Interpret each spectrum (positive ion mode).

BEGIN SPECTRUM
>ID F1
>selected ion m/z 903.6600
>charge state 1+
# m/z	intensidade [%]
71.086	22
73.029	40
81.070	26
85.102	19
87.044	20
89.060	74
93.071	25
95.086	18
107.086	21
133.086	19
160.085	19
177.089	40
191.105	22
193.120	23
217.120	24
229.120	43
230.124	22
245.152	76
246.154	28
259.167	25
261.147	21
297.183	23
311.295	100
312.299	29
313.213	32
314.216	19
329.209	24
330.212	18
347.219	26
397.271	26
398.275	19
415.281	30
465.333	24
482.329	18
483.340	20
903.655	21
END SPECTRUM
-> By mass alone: 133.086 C6H13O3+, 107.086 C8H11+, 95.086 C7H11+, 93.071 C7H9+, 89.060 C4H9O2+, 87.044 C4H7O2+, 85.102 C6H13+, 81.070 C6H9+, 71.086 C5H11+. Commonly read as 133.086 (polyethylene glycol unit), 89.060 (polyethylene glycol unit), though other structures fit. RT 8.2 min.

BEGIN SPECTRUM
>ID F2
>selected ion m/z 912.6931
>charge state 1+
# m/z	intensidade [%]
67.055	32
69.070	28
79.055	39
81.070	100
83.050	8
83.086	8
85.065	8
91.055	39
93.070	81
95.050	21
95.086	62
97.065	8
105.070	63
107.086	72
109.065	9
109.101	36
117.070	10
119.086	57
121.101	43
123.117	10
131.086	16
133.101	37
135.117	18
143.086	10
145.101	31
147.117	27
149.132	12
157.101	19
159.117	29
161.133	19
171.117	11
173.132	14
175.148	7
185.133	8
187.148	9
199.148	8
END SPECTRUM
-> By mass alone: 173.132 C13H17+, 171.117 C13H15+, 161.133 C12H17+, 159.117 C12H15+, 157.101 C12H13+, 149.132 C11H17+, 147.117 C11H15+, 145.101 C11H13+, 143.086 C11H11+, 135.117 C10H15+, 133.101 C10H13+, 131.086 C10H11+, 123.117 C9H15+, 119.086 C9H11+, 117.070 C9H9+, 109.101 C8H13+, 109.065 C7H9O+, 107.086 C8H11+, 105.070 C8H9+, 97.065 C6H9O+, 95.086 C7H11+, 95.050 C6H7O+, 93.070 C7H9+, 91.055 C7H7+, 85.065 C5H9O+, 83.086 C6H11+, 83.050 C5H7O+, 81.070 C6H9+, 79.055 C6H7+, 69.070 C5H9+, 67.055 C5H7+. Commonly read as 91.055 (benzyl or tropylium), though other structures fit. RT 8.3 min.

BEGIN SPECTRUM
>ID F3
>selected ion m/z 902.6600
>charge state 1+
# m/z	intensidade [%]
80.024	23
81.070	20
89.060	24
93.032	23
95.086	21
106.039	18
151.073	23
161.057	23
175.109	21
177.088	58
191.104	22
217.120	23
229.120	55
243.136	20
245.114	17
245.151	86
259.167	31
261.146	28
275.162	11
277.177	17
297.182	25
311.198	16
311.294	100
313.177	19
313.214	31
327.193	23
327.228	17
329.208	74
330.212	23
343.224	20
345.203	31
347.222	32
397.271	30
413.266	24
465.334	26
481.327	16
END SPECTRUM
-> By mass alone: 95.086 C7H11+, 89.060 C4H9O2+, 81.070 C6H9+. Commonly read as 89.060 (polyethylene glycol unit), though other structures fit. RT 8.4 min.

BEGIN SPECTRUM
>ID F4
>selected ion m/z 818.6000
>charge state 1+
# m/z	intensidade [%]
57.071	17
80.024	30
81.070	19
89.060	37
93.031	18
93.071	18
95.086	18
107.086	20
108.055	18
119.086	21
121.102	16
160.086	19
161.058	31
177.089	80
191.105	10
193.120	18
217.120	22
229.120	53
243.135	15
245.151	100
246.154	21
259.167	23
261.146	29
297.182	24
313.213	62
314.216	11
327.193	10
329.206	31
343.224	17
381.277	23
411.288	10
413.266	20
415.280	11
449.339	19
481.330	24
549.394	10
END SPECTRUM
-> By mass alone: 119.086 C9H11+, 108.055 C5H6N3+, 107.086 C8H11+, 95.086 C7H11+, 93.071 C7H9+, 89.060 C4H9O2+, 81.070 C6H9+, 80.024 C3H2N3+. Commonly read as 89.060 (polyethylene glycol unit), though other structures fit. RT 8.4 min.

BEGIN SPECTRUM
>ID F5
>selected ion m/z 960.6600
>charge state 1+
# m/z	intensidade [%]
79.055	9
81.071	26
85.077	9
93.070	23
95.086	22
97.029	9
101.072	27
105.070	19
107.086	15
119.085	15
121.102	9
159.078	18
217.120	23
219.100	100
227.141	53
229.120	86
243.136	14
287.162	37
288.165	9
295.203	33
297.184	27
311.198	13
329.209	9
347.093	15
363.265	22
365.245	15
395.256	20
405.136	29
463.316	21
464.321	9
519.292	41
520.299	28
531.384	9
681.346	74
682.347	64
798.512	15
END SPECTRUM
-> By mass alone: 119.085 C9H11+, 107.086 C8H11+, 105.070 C8H9+, 101.072 C4H9N2O+, 97.029 C5H5O2+, 95.086 C7H11+, 93.070 C7H9+, 85.077 C4H9N2+, 81.071 C6H9+, 79.055 C6H7+. RT 8.4 min.

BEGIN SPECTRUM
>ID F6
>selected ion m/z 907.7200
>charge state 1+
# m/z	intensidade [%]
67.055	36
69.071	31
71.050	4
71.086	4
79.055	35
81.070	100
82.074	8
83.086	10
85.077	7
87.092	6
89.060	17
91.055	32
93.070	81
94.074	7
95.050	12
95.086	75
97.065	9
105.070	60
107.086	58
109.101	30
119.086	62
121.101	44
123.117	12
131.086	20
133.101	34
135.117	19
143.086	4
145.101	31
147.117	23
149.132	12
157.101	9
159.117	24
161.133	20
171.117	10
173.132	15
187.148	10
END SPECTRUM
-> By mass alone: 173.132 C13H17+, 171.117 C13H15+, 161.133 C12H17+, 159.117 C12H15+, 157.101 C12H13+, 149.132 C11H17+, 147.117 C11H15+, 145.101 C11H13+, 135.117 C10H15+, 133.101 C10H13+, 131.086 C10H11+, 123.117 C9H15+, 119.086 C9H11+, 109.101 C8H13+, 107.086 C8H11+, 105.070 C8H9+, 97.065 C6H9O+, 95.086 C7H11+, 95.050 C6H7O+, 93.070 C7H9+, 91.055 C7H7+, 89.060 C4H9O2+, 87.092 C4H11N2+, 85.077 C4H9N2+, 83.086 C6H11+, 81.070 C6H9+, 79.055 C6H7+, 69.071 C5H9+, 67.055 C5H7+. Commonly read as 91.055 (benzyl or tropylium), 89.060 (polyethylene glycol unit), though other structures fit. RT 8.9 min.

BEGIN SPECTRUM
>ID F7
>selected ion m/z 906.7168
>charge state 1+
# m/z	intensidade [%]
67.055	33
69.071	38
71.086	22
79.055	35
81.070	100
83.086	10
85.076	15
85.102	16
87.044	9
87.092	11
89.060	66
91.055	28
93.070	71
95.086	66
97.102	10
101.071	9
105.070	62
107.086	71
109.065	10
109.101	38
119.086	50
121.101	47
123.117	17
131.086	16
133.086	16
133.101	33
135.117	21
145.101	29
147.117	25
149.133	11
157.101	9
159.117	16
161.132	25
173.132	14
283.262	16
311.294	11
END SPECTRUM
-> By mass alone: 173.132 C13H17+, 161.132 C12H17+, 159.117 C12H15+, 157.101 C12H13+, 149.133 C11H17+, 147.117 C11H15+, 145.101 C11H13+, 135.117 C10H15+, 133.101 C10H13+, 133.086 C6H13O3+, 131.086 C10H11+, 123.117 C9H15+, 119.086 C9H11+, 109.101 C8H13+, 109.065 C7H9O+, 107.086 C8H11+, 105.070 C8H9+, 101.071 C4H9N2O+, 97.102 C7H13+, 95.086 C7H11+, 93.070 C7H9+, 91.055 C7H7+, 89.060 C4H9O2+, 87.092 C4H11N2+, 87.044 C4H7O2+, 85.102 C6H13+, 85.076 C4H9N2+, 83.086 C6H11+, 81.070 C6H9+, 79.055 C6H7+, 71.086 C5H11+, 69.071 C5H9+, 67.055 C5H7+. Commonly read as 133.086 (polyethylene glycol unit), 91.055 (benzyl or tropylium), 89.060 (polyethylene glycol unit), though other structures fit. RT 9.0 min.

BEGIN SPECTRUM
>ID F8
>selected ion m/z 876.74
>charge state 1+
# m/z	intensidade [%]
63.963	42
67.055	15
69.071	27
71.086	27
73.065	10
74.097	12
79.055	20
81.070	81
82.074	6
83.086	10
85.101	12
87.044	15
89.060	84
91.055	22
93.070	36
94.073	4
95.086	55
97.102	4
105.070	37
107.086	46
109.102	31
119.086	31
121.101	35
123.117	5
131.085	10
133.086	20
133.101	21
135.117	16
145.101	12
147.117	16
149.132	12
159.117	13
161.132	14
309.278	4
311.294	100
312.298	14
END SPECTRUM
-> By mass alone: 159.117 C12H15+, 149.132 C11H17+, 147.117 C11H15+, 145.101 C11H13+, 135.117 C10H15+, 133.101 C10H13+, 133.086 C6H13O3+, 119.086 C9H11+, 109.102 C8H13+, 107.086 C8H11+, 105.070 C8H9+, 95.086 C7H11+, 93.070 C7H9+, 91.055 C7H7+, 89.060 C4H9O2+, 87.044 C4H7O2+, 85.101 C6H13+, 83.086 C6H11+, 81.070 C6H9+, 79.055 C6H7+, 74.097 C4H12N+, 73.065 C4H9O+, 71.086 C5H11+, 69.071 C5H9+, 67.055 C5H7+. Commonly read as 133.086 (polyethylene glycol unit), 91.055 (benzyl or tropylium), 89.060 (polyethylene glycol unit), though other structures fit. RT 9.7 min.

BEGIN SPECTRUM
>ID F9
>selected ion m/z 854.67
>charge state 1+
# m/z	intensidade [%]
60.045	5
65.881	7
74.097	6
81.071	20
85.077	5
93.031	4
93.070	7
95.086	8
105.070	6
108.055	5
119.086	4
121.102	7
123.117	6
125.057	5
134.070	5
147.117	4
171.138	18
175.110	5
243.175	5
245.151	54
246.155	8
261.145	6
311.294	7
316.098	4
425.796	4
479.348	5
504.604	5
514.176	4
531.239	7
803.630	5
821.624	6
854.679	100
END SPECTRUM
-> By mass alone: 147.117 C11H15+, 123.117 C9H15+, 119.086 C9H11+, 108.055 C5H6N3+, 105.070 C8H9+, 95.086 C7H11+, 93.070 C7H9+, 85.077 C4H9N2+, 81.071 C6H9+, 74.097 C4H12N+, 60.045 C2H6NO+. RT 9.8 min.

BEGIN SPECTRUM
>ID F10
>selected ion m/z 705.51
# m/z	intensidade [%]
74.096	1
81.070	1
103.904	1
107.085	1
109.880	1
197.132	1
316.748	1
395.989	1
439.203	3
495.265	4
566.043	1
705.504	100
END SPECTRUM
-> By mass alone: 107.085 C8H11+, 81.070 C6H9+, 74.096 C4H12N+. RT 10.2 min.

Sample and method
Organism or sample type: Euphorbiaceae
Mass spectrometer: Q-Exactive Plus
Preparation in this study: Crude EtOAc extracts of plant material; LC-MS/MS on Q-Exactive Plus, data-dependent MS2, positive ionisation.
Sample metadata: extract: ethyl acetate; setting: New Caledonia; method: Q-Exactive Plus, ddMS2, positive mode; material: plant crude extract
Study: New Caledonian Euphorbiaceae part2
